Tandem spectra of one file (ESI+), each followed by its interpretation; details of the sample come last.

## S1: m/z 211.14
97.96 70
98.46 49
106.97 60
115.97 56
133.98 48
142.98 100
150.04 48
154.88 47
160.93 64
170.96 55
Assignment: Tentative composition C11H19N2O2+. The call may need more than this one scan. Eluted at 3.9 min.

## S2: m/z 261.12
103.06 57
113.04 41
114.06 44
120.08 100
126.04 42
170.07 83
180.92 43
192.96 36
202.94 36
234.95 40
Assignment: Tentative composition C14H17N2O3+. The call may need more than this one scan. Eluted at 3.9 min.

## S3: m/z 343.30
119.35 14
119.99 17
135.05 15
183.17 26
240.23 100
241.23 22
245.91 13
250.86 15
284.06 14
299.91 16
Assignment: Tentative composition C19H39N2O3+. This scan alone may not settle the call. Eluted at 5.4 min.

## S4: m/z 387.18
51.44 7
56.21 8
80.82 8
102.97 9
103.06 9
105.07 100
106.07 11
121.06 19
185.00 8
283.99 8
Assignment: Tentative composition C22H27O6+. This scan alone may not settle the call. Eluted at 5.7 min.
Candidates for C22H26O6 [M+H]+, with the chance of each: Cc1ccc(C2OC3COC(c4ccc(C)cc4)OC3C(C(O)CO)O2)cc1: 0.27; Cc1ccc(C2OC3COC(c4ccccc4C)OC3C(C(O)CO)O2)cc1: 0.05; Cc1cccc(C2OC3COC(c4cccc(C)c4)OC3C(C(O)CO)O2)c1: 0.05; something else: 0.63

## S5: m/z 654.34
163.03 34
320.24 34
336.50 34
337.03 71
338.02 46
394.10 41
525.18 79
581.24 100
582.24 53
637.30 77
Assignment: Tentative composition C33H54NO8P2+. The call may need more than this one scan. Eluted at 7.9 min.

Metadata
Study organism: Actinomyces
Instrument: maXis
Title: ICBG Stuffs Upload
